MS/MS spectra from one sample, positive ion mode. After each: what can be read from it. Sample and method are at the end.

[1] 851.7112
low (0-5%): [575.5026 / 576.5112]
mid (5-30%): [55.0548 [C4H7+] / 79.0545 [C6H7+] / 85.1015 [C6H13+] / 86.0967 / 96.0892 / 105.0703 [C8H9+] / 107.0860 [C8H11+] / 110.1049 / 111.1173 [C8H15+] / 119.0860 [C9H11+] / 123.1175 [C9H15+] / 133.1017 [C10H13+] / 135.1175 [C10H15+] / 137.1333 [C10H17+] / 149.1329 [C11H17+] / 184.0741 [C9H12O4+•] / 300.2731 / 547.4733 [C35H63O4+] / 569.4570 / 597.4855 [C37H66NaO4+] / 598.4888]
high (30-100%): [57.0704 [C4H9+] / 67.0547 [C5H7+] / 69.0703 [C5H9+] / 71.0859 [C5H11+] / 81.0702 [C6H9+] / 83.0858 [C6H11+] / 93.0702 [C7H9+] / 95.0858 [C7H11+] / 97.1015 [C7H13+] / 109.1016 [C8H13+] / 121.1017 [C9H13+] / 146.9824 / 851.7148 [C53H96NaO6+ precursor]]
Assignment: Ion C53H96NaO6+, likely [M+Na]+ of C53H96O6; structure open. Likely class: Glycerolipids. This scan alone may not settle the call. RT = 403 s

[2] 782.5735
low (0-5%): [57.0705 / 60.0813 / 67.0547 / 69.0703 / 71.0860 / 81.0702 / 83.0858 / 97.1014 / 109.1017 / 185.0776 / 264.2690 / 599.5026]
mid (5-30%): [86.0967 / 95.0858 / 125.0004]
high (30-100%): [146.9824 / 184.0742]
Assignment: Fragments with one fitting formula: 95.0858 C7H11+, 86.0967 C5H12N+. RT = 405 s

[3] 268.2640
low (0-5%): [109.1015 / 132.9877 / 139.1488 [C10H19+] / 187.0987 / 227.1296 / 228.1246 / 228.2332]
mid (5-30%): [55.0548 [C4H7+] / 57.0704 [C4H9+] / 60.0449 [C2H6NO+] / 69.0703 [C5H9+] / 71.0859 [C5H11+] / 73.0288 / 81.0701 [C6H9+] / 83.0858 [C6H11+] / 85.1015 [C6H13+] / 97.1015 [C7H13+] / 111.1173 [C8H15+] / 125.1331 [C9H17+] / 158.9644 / 226.2535 [C15H32N+ loss of C2H2O] / 227.2566]
high (30-100%): [90.9768 / 268.2640 [C17H34NO+ precursor]]
Assignment: Tentative composition C17H34NO+. RT = 402 s.
Possible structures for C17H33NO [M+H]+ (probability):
  N-[(E)-pentadec-2-enyl]acetamide, CCCCCCCCCCCCC=CCNC(C)=O (37%)
  something else (63%)

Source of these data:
Organism or sample type: Mus musculus
Instrument: Q Exactive
Study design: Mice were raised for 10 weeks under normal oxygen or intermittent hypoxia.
Material: pulmonary artery
Dataset: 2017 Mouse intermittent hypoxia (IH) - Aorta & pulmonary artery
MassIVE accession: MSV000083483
